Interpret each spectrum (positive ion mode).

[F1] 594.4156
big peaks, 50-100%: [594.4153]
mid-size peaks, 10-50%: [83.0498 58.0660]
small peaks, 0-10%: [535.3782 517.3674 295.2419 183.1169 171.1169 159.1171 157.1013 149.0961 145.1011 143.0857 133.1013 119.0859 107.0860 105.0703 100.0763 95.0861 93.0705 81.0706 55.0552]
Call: Best ion formula, uncertain: C37H56NO5+. (p = 0.65). Energy setting: 27.5.
Assigned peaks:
- 55.0552 C4H7+
- 58.0660 C3H8N+
- 81.0706 C6H9+
- 83.0498 C5H7O+
- 93.0705 C7H9+
- 95.0861 C7H11+
- 100.0763 C5H10NO+
- 105.0703 C8H9+
- 107.0860 C8H11+
- 119.0859 C9H11+
- 133.1013 C10H13+
- 143.0857 C11H11+
- 145.1011 C11H13+
- 149.0961 C10H13O+
- 157.1013 C12H13+
- 159.1171 C12H15+
- 171.1169 C13H15+
- 183.1169 C14H15+
- 295.2419 C22H31+
- 517.3674 C35H49O3+ (loss of C2H7NO2)
- 535.3782 C35H51O4+ (loss of C2H5NO)
- 594.4153 C37H56NO5+ precursor

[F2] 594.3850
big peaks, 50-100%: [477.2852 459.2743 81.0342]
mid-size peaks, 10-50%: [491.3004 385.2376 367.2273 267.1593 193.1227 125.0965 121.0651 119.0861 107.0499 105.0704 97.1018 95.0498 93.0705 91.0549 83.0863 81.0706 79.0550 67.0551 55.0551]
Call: Fragments with one fitting formula: 125.0965 C8H13O+, 121.0651 C8H9O+, 119.0861 C9H11+, 107.0499 C7H7O+, 105.0704 C8H9+, 97.1018 C7H13+, 95.0498 C6H7O+, 93.0705 C7H9+, 91.0549 C7H7+, 83.0863 C6H11+, 81.0706 C6H9+, 81.0342 C5H5O+, 79.0550 C6H7+. Energy setting: 27.5.

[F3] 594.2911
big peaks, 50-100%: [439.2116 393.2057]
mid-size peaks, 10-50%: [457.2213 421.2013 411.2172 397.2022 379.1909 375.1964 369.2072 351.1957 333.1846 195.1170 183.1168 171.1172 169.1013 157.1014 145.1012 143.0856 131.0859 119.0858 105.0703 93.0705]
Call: Best ion formula, uncertain: C30H44NO11+. (p = 0.59). Energy setting: 27.5.
Assigned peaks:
- 93.0705 C7H9+
- 105.0703 C8H9+
- 119.0858 C9H11+
- 131.0859 C10H11+
- 143.0856 C11H11+
- 145.1012 C11H13+
- 157.1014 C12H13+
- 169.1013 C13H13+
- 171.1172 C13H15+
- 183.1168 C14H15+
- 195.1170 C15H15+
- 351.1957 C23H27O3+
- 369.2072 C23H29O4+
- 397.2022 C24H29O5+ (loss of C6H15NO6)
- 411.2172 C25H31O5+ (loss of C5H13NO6)

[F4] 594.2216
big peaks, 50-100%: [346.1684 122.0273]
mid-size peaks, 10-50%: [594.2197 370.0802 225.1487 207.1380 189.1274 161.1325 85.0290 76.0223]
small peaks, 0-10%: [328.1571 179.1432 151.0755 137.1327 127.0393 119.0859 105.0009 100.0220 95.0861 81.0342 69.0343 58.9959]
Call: Fragments with one fitting formula: 161.1325 C12H17+, 137.1327 C10H17+, 127.0393 C6H7O3+, 119.0859 C9H11+, 95.0861 C7H11+, 85.0290 C4H5O2+, 81.0342 C5H5O+. Candidate ion formulas, none certain: C25H40NO13S+, score 0.15. Energy setting: 27.5.

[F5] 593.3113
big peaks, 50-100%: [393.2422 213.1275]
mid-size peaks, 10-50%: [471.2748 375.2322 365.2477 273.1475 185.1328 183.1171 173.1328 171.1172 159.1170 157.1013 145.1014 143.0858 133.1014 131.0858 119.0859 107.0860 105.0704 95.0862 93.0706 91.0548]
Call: Best ion formula, uncertain: C35H45O8+. (p = 0.80). Energy setting: 27.5.
Assigned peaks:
- 91.0548 C7H7+
- 93.0706 C7H9+
- 95.0862 C7H11+
- 105.0704 C8H9+
- 107.0860 C8H11+
- 119.0859 C9H11+
- 131.0858 C10H11+
- 133.1014 C10H13+
- 143.0858 C11H11+
- 145.1014 C11H13+
- 157.1013 C12H13+
- 159.1170 C12H15+
- 171.1172 C13H15+
- 173.1328 C13H17+
- 183.1171 C14H15+
- 185.1328 C14H17+
- 213.1275 C15H17O+
- 365.2477 C25H33O2+
- 375.2322 C26H31O2+
- 393.2422 C26H33O3+
- 471.2748 C28H39O6+ (loss of C7H6O2)

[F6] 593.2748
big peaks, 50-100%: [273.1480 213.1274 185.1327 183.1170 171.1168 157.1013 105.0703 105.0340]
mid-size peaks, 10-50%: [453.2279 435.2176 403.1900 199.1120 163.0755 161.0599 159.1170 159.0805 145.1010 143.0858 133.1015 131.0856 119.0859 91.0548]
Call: Best ion formula, uncertain: C34H41O9+. (p = 0.58). Energy setting: 27.5.
Assigned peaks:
- 91.0548 C7H7+
- 105.0340 C7H5O+
- 105.0703 C8H9+
- 119.0859 C9H11+
- 131.0856 C10H11+
- 133.1015 C10H13+
- 143.0858 C11H11+
- 145.1010 C11H13+
- 157.1013 C12H13+
- 159.0805 C11H11O+
- 159.1170 C12H15+
- 161.0599 C10H9O2+
- 163.0755 C10H11O2+
- 171.1168 C13H15+
- 183.1170 C14H15+
- 185.1327 C14H17+
- 199.1120 C14H15O+
- 213.1274 C15H17O+
- 435.2176 C27H31O5+ (loss of C7H10O4)
- 453.2279 C27H33O6+ (loss of C7H8O3)

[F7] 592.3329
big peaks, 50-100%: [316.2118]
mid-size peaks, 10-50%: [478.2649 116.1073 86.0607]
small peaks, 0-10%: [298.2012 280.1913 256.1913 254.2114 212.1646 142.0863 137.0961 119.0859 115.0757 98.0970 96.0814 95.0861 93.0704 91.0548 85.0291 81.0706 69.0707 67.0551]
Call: Best ion formula, uncertain: C28H50NO12+. (p = 0.84). Energy setting: 27.5.
Assigned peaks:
- 69.0707 C5H9+
- 85.0291 C4H5O2+
- 86.0607 C4H8NO+
- 91.0548 C7H7+
- 95.0861 C7H11+
- 96.0814 C6H10N+
- 98.0970 C6H12N+
- 115.0757 C6H11O2+
- 116.1073 C6H14NO+
- 119.0859 C9H11+
- 137.0961 C9H13O+
- 142.0863 C7H12NO2+
- 212.1646 C12H22NO2+
- 254.2114 C15H28NO2+
- 280.1913 C16H26NO3+
- 298.2012 C16H28NO4+
- 316.2118 C16H30NO5+
- 478.2649 C22H40NO10+ (loss of C6H10O2)

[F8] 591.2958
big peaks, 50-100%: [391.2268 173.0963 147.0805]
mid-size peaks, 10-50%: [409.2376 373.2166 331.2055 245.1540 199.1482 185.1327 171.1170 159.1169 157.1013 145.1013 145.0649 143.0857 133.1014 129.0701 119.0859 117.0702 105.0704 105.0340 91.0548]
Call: Likely formula C35H42O8 ([M+H]+, ion C35H43O8+). (p = 0.80). Energy setting: 27.5.
Assigned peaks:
- 91.0548 C7H7+
- 105.0340 C7H5O+
- 105.0704 C8H9+
- 117.0702 C9H9+
- 119.0859 C9H11+
- 129.0701 C10H9+
- 133.1014 C10H13+
- 143.0857 C11H11+
- 145.0649 C10H9O+
- 145.1013 C11H13+
- 147.0805 C10H11O+
- 157.1013 C12H13+
- 159.1169 C12H15+
- 171.1170 C13H15+
- 173.0963 C12H13O+
- 185.1327 C14H17+
- 199.1482 C15H19+
- 245.1540 C16H21O2+
- 331.2055 C24H27O+
- 373.2166 C26H29O2+
- 391.2268 C26H31O3+
- 409.2376 C26H33O4+ (loss of C9H10O4)
Structure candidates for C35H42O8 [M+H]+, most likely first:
- CC(=O)OC1CC(OC(=O)c2ccccc2)C2(C)C3C(OCC13C)C(O)C1(C)C3=C(C)C(c4ccoc4)CC3OCCC12 0.24
- CC(=O)OC1CC2C(C)(C3=CCC(c4ccoc4)C31C)C(O)C1OCC3(C)C(O)CC(OC(=O)c4ccccc4)C2(C)C13 0.08
- something else 0.68

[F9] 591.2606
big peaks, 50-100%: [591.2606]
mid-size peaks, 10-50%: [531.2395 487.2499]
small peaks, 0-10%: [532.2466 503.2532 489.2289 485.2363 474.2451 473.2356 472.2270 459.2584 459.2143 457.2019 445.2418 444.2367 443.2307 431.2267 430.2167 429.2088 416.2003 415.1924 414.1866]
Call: Best ion formula, uncertain: C35H35N4O5+. (p = 0.56). Energy setting: 27.5.
Assigned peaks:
- 414.1866 C30H24NO+ (loss of C5H11N3O4)
- 429.2088 C29H25N4+ (loss of C6H10O5)
- 445.2418 C32H31NO+•
- 457.2019 C29H29O5+ (loss of C6H6N4)
- 459.2584 C33H33NO+•
- 473.2356 C31H29N4O+ (loss of C4H6O4)
- 474.2451 C33H32NO2+ (loss of C2H3N3O3)
- 489.2289 C31H29N4O2+ (loss of C4H6O3)
- 531.2395 C33H31N4O3+ (loss of C2H4O2)
- 532.2466 C33H32N4O3+•
- 591.2606 C35H35N4O5+ precursor
Structure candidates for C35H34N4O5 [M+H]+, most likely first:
- C=CC1=C(C)C2=NC1=CC1=NC(=Cc3[nH]c(c(=C(O)CC(=O)OC)c3C)=CC3=NC(=C2)C(C)=C3CCC(=O)O)C(C=C)=C1C 0.07
- C=Cc1c(C)c2cc3nc(c4c5nc(cc6[nH]c(cc1[nH]2)c(C)c6CC)C(C)=C5C(=O)OC(=O)C4)C1(CC1CC(=O)O)C3C 0.05
- something else 0.88

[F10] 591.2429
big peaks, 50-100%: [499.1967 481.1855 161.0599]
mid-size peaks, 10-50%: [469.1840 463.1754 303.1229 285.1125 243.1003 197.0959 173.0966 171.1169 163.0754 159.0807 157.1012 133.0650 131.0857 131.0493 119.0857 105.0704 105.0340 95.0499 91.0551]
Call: Best ion formula, uncertain: C30H39O12+. (p = 0.58). Energy setting: 27.5.
Assigned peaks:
- 91.0551 C7H7+
- 95.0499 C6H7O+
- 105.0340 C7H5O+
- 105.0704 C8H9+
- 119.0857 C9H11+
- 131.0493 C9H7O+
- 131.0857 C10H11+
- 133.0650 C9H9O+
- 157.1012 C12H13+
- 159.0807 C11H11O+
- 161.0599 C10H9O2+
- 163.0754 C10H11O2+
- 171.1169 C13H15+
- 173.0966 C12H13O+
- 197.0959 C14H13O+
- 285.1125 C17H17O4+
- 303.1229 C17H19O5+
- 463.1754 C27H27O7+ (loss of C3H12O5)
- 481.1855 C27H29O8+ (loss of C3H10O4)
- 499.1967 C27H31O9+ (loss of C3H8O3)

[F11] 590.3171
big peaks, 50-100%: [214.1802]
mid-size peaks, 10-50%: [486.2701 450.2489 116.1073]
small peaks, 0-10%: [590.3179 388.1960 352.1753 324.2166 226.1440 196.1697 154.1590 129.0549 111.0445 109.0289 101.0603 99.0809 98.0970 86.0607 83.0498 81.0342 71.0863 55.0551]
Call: Best ion formula, uncertain: C28H48NO12+. (p = 0.63). Energy setting: 27.5.
Assigned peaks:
- 71.0863 C5H11+
- 98.0970 C6H12N+
- 111.0445 C6H7O2+
- 116.1073 C6H14NO+
- 196.1697 C12H22NO+
- 214.1802 C12H24NO2+
- 226.1440 C12H20NO3+
- 486.2701 C24H40NO9+ (loss of C4H8O3)
- 590.3179 C28H48NO12+ precursor

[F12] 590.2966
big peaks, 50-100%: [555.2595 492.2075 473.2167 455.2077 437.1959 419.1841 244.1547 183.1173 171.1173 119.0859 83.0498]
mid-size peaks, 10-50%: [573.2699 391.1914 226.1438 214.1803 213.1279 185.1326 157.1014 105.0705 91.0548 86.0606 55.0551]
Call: Best ion formula, uncertain: C31H44NO10+. (p = 0.60). Energy setting: 27.5.
Assigned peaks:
- 55.0551 C4H7+
- 83.0498 C5H7O+
- 91.0548 C7H7+
- 105.0705 C8H9+
- 119.0859 C9H11+
- 157.1014 C12H13+
- 171.1173 C13H15+
- 183.1173 C14H15+
- 185.1326 C14H17+
- 213.1279 C15H17O+
- 214.1803 C12H24NO2+
- 226.1438 C12H20NO3+
- 244.1547 C12H22NO4+
- 455.2077 C26H31O7+ (loss of C5H13NO3)
- 555.2595 C31H39O9+ (loss of H2O + NH3)
- 573.2699 C31H41O10+ (loss of NH3)

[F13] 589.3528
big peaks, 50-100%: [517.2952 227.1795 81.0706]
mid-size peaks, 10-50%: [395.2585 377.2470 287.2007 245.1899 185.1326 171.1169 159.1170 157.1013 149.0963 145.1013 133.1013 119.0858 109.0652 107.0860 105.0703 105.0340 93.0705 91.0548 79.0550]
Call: Best ion formula, uncertain: C37H49O6+. (p = 0.60). Energy setting: 27.5.
Assigned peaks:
- 79.0550 C6H7+
- 81.0706 C6H9+
- 91.0548 C7H7+
- 93.0705 C7H9+
- 105.0340 C7H5O+
- 105.0703 C8H9+
- 107.0860 C8H11+
- 109.0652 C7H9O+
- 119.0858 C9H11+
- 133.1013 C10H13+
- 145.1013 C11H13+
- 149.0963 C10H13O+
- 157.1013 C12H13+
- 159.1170 C12H15+
- 171.1169 C13H15+
- 185.1326 C14H17+
- 227.1795 C17H23+
- 245.1899 C17H25O+
- 287.2007 C19H27O2+
- 395.2585 C26H35O3+ (loss of C11H14O3)
- 517.2952 C33H41O5+ (loss of C4H8O)

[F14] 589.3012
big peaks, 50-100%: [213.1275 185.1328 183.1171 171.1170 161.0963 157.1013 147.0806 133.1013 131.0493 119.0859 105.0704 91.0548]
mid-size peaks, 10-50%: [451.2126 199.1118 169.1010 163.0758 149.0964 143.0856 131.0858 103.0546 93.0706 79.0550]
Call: Candidate ion formulas, none certain: C32H45O10+, score 0.75. If C32H45O10+: fragments: 213.1275 C15H17O+, 199.1118 C14H15O+, 185.1328 C14H17+, 183.1171 C14H15+, 171.1170 C13H15+, 169.1010 C13H13+, 163.0758 C10H11O2+, 161.0963 C11H13O+, 157.1013 C12H13+, 149.0964 C10H13O+, 147.0806 C10H11O+, 143.0856 C11H11+, 133.1013 C10H13+, 131.0858 C10H11+, 131.0493 C9H7O+, 119.0859 C9H11+, 105.0704 C8H9+, 103.0546 C8H7+, 93.0706 C7H9+, 91.0548 C7H7+, 79.0550 C6H7+. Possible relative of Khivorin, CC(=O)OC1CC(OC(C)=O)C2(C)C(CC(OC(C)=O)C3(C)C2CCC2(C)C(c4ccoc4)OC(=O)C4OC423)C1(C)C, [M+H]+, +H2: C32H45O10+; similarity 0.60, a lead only. Energy setting: 27.5.

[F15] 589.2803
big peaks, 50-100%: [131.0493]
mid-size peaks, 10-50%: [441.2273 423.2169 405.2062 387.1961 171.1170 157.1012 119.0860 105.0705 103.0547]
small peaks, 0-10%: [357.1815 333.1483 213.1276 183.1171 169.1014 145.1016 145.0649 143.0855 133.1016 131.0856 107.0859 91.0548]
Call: Likely formula C35H40O8 ([M+H]+, ion C35H41O8+). Likely class: Prenol lipids. (p = 0.74). Energy setting: 27.5.
Assigned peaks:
- 91.0548 C7H7+
- 103.0547 C8H7+
- 105.0705 C8H9+
- 107.0859 C8H11+
- 119.0860 C9H11+
- 131.0493 C9H7O+
- 131.0856 C10H11+
- 133.1016 C10H13+
- 143.0855 C11H11+
- 145.0649 C10H9O+
- 145.1016 C11H13+
- 157.1012 C12H13+
- 169.1014 C13H13+
- 171.1170 C13H15+
- 183.1171 C14H15+
- 213.1276 C15H17O+
- 387.1961 C26H27O3+
- 405.2062 C26H29O4+ (loss of C9H12O4)
- 423.2169 C26H31O5+ (loss of C9H10O3)
- 441.2273 C26H33O6+ (loss of C9H8O2)

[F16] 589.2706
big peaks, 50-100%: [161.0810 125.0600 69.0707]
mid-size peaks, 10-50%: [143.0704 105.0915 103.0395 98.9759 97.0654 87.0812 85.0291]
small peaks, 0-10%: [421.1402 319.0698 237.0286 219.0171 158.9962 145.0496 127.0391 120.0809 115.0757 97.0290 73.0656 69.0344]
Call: Likely formula C24H44O16 ([M+H]+, ion C24H45O16+). (p = 0.80). Energy setting: 27.5.
Assigned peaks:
- 69.0344 C4H5O+
- 69.0707 C5H9+
- 73.0656 C4H9O+
- 85.0291 C4H5O2+
- 87.0812 C5H11O+
- 97.0290 C5H5O2+
- 97.0654 C6H9O+
- 103.0395 C4H7O3+
- 105.0915 C5H13O2+
- 115.0757 C6H11O2+
- 125.0600 C7H9O2+
- 127.0391 C6H7O3+
- 143.0704 C7H11O3+
- 145.0496 C6H9O4+
- 161.0810 C7H13O4+
Structure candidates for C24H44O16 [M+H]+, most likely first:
- CCC1OC(OCC2OC(OC(C)C(C)(C)O)C(OC3OC(CO)C(O)C(O)C3O)C(O)C2O)C(O)C(O)C1O 0.20
- CC(C)OC1OC(CCOC2OC(CO)C(O)C(O)C2O)C(O)C(CCOC2OC(CO)C(O)C(O)C2O)C1O 0.03
- CC(C)(C)CCOC1OC(COC2OC(CO)C(O)C(O)C2O)C(O)C(OC2OC(CO)C(O)C(O)C2O)C1O 0.03
- something else 0.74

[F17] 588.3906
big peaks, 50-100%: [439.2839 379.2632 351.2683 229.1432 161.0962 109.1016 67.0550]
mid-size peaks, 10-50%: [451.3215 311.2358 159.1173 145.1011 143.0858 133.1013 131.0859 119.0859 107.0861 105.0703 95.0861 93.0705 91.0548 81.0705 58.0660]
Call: Fragments with one fitting formula: 159.1173 C12H15+, 145.1011 C11H13+, 143.0858 C11H11+, 133.1013 C10H13+, 131.0859 C10H11+, 119.0859 C9H11+, 109.1016 C8H13+, 107.0861 C8H11+, 105.0703 C8H9+, 95.0861 C7H11+, 93.0705 C7H9+, 91.0548 C7H7+, 81.0705 C6H9+. Energy setting: 27.5.

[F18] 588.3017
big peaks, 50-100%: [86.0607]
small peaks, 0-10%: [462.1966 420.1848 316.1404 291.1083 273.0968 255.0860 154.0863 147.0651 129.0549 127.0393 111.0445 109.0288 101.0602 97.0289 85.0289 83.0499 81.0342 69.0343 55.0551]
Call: Best ion formula, uncertain: C28H46NO12+. (p = 0.64). Energy setting: 27.5.
Assigned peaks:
- 86.0607 C4H8NO+
- 101.0602 C5H9O2+
- 111.0445 C6H7O2+
- 127.0393 C6H7O3+
- 129.0549 C6H9O3+
- 147.0651 C6H11O4+
- 154.0863 C8H12NO2+
- 273.0968 C12H17O7+

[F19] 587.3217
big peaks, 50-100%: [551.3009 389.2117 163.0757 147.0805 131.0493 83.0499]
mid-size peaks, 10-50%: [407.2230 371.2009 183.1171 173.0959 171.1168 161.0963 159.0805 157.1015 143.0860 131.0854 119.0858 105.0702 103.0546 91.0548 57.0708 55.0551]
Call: Best ion formula, uncertain: C33H47O9+. (p = 0.83). Energy setting: 27.5.
Assigned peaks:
- 55.0551 C4H7+
- 57.0708 C4H9+
- 83.0499 C5H7O+
- 91.0548 C7H7+
- 103.0546 C8H7+
- 105.0702 C8H9+
- 119.0858 C9H11+
- 131.0493 C9H7O+
- 131.0854 C10H11+
- 143.0860 C11H11+
- 147.0805 C10H11O+
- 157.1015 C12H13+
- 159.0805 C11H11O+
- 161.0963 C11H13O+
- 163.0757 C10H11O2+
- 171.1168 C13H15+
- 173.0959 C12H13O+
- 183.1171 C14H15+
- 407.2230 C26H31O4+ (loss of C7H16O5)
- 551.3009 C33H43O7+ (loss of 2 H2O)

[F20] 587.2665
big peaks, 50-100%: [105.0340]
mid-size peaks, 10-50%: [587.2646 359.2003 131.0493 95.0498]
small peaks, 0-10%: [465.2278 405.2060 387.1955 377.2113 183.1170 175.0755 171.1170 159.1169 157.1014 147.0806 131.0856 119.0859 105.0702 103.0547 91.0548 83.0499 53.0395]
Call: Fragments with one fitting formula: 159.1169 C12H15+, 157.1014 C12H13+, 119.0859 C9H11+, 105.0702 C8H9+, 103.0547 C8H7+, 95.0498 C6H7O+, 91.0548 C7H7+. Energy setting: 27.5.

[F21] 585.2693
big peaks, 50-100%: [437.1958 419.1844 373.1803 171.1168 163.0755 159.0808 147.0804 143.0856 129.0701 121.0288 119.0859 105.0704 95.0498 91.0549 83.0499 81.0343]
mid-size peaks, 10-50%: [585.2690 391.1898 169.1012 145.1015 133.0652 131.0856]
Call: Best ion formula, uncertain: C32H41O10+. (p = 0.63). Energy setting: 27.5.
Assigned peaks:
- 81.0343 C5H5O+
- 83.0499 C5H7O+
- 91.0549 C7H7+
- 95.0498 C6H7O+
- 105.0704 C8H9+
- 119.0859 C9H11+
- 121.0288 C7H5O2+
- 129.0701 C10H9+
- 131.0856 C10H11+
- 133.0652 C9H9O+
- 143.0856 C11H11+
- 145.1015 C11H13+
- 147.0804 C10H11O+
- 159.0808 C11H11O+
- 163.0755 C10H11O2+
- 169.1012 C13H13+
- 171.1168 C13H15+
- 373.1803 C25H25O3+
- 437.1958 C26H29O6+ (loss of C6H12O4)
- 585.2690 C32H41O10+ precursor
Structure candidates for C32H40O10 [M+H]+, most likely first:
- kirkinine D, C=C(C)C12OC3(C=CC=CC=CCCC)OC1C1C4OC4(CO)C(O)C4(O)C(=O)C(C)=CC4C1(O3)C(C)C2OC(C)=O 0.18
- something else 0.82

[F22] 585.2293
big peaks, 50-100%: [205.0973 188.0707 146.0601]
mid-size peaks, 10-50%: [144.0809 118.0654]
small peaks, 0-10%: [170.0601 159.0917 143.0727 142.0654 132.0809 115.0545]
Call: Candidate ion formulas, none certain: C26H37N2O13+, score 0.68. If C26H37N2O13+: main product ions: 205.0973 C11H13N2O2+, 188.0707 C11H10NO2+, 159.0917 C10H11N2+, 146.0601 C9H8NO+, 144.0809 C10H10N+, 132.0809 C9H10N+, 118.0654 C8H8N+. Energy setting: 27.5.

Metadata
Study organism: Melia azedarach
Instrument: Q Exactive
Study: Reference metabolome of Melia azedarach, several tissues, redundant spectra removed
